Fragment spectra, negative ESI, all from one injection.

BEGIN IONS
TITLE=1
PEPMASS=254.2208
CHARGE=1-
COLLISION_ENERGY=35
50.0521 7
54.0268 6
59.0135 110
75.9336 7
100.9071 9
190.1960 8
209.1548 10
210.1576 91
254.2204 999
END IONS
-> Ion C16H29O2-, likely [M-H]- of C16H30O2; structure open. The selected precursor is its M+1 isotope peak. Confidence 0.71. Observed at 1.2 min.

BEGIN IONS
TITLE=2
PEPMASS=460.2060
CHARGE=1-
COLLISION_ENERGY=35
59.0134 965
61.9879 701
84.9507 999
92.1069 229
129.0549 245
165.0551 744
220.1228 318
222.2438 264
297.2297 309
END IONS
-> Tentative composition C25H31O8-. The selected precursor is its M+1 isotope peak. Observed at 1.2 min.

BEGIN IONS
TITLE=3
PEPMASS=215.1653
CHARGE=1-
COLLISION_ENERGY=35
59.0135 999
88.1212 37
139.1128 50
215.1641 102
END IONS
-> Tentatively 3-hydroxylauric acid, CCCCCCCCCC(O)CC(=O)O or a related isomer (C12H24O3, [M-H]-). Confidence 0.51. Observed at 1.2 min.
Candidates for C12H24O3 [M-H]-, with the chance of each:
3-hydroxylauric acid, CCCCCCCCCC(O)CC(=O)O, p=32%
none of these, p=68%
Annotated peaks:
215.1641 precursor
139.1128 C9H15O- (loss of C3H8O2)
59.0135 C2H3O2-

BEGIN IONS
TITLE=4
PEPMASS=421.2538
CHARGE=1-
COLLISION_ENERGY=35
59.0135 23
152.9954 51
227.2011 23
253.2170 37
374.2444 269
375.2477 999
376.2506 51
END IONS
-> Tentative composition C22H34N3O5-. The selected precursor is its M+1 isotope peak. Observed at 1.2 min.

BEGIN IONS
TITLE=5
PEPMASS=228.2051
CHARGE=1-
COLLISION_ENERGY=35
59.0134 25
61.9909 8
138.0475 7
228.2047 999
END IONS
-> Composition C14H27O2-; not identified further. The selected precursor is its M+1 isotope peak. Confidence 0.97. Observed at 1.2 min.

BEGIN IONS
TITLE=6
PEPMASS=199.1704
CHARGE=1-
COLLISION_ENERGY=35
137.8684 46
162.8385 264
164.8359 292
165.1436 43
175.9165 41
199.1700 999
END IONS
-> Tentative composition C12H23O2-. Observed at 1.2 min.

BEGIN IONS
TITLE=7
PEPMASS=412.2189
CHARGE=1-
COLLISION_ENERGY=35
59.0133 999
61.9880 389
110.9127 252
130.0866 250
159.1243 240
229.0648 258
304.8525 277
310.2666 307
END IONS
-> Tentative composition C21H33ClN3O3-. The selected precursor is its M+2 isotope peak. Confidence 0.80. Observed at 1.2 min.

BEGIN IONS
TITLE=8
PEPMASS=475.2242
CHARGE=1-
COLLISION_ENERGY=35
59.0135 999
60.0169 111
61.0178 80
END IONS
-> Tentative composition C26H33O8-. The selected precursor is its M+2 isotope peak. Confidence 0.80. Observed at 1.1 min.

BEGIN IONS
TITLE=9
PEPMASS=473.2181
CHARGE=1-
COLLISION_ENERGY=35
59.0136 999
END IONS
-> Tentative composition C26H33O8-. A better scan would help confirm this. Confidence 0.88. Observed at 1.2 min.
Annotated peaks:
59.0136 C2H3O2-

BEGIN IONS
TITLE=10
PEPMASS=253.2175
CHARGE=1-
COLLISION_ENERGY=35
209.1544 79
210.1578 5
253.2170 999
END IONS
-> Composition C16H29O2-; not identified further. Possibly formed in the source. Confidence 1.00. Observed at 1.2 min.
Annotated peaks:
253.2170 precursor
209.1544 C13H21O2- (loss of C3H8)

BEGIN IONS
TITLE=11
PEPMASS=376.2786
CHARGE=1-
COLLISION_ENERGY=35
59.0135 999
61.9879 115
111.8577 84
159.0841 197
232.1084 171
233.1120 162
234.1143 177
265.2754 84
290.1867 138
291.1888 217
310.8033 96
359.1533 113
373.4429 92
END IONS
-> Tentative composition C20H39O6-. The selected precursor is its M+1 isotope peak. Observed at 1.1 min.

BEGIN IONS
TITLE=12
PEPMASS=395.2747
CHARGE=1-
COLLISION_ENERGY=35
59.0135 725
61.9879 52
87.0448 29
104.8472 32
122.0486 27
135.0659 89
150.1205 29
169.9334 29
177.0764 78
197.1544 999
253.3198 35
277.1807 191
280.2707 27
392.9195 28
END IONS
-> Ranked ion formulas (unconfirmed): C18H39N2O7- 0.43. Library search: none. Observed at 1.2 min.

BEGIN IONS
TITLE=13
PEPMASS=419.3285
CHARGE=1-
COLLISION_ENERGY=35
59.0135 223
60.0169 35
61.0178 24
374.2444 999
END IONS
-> Composition C23H45O6-; not identified further. The selected precursor is its M+2 isotope peak. Observed at 1.1 min.

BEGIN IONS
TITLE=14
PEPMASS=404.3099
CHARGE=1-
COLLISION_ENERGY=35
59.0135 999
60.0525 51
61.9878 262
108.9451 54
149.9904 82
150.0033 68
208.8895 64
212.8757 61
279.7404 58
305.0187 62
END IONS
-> Tentative composition C22H43O6-. The selected precursor is its M+1 isotope peak. Confidence 0.75. Observed at 1.2 min.

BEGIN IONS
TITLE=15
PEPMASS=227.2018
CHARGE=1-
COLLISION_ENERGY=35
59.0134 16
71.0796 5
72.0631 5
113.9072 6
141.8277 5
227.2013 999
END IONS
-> Composition C14H27O2-; not identified further. Observed at 1.1 min.

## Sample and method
Species: Vibrio cholerae
Instrument: Thermo Fusion Orbitrap
Method: hilic neg
Material: bacterial cells
Strain: N16961 background
Sample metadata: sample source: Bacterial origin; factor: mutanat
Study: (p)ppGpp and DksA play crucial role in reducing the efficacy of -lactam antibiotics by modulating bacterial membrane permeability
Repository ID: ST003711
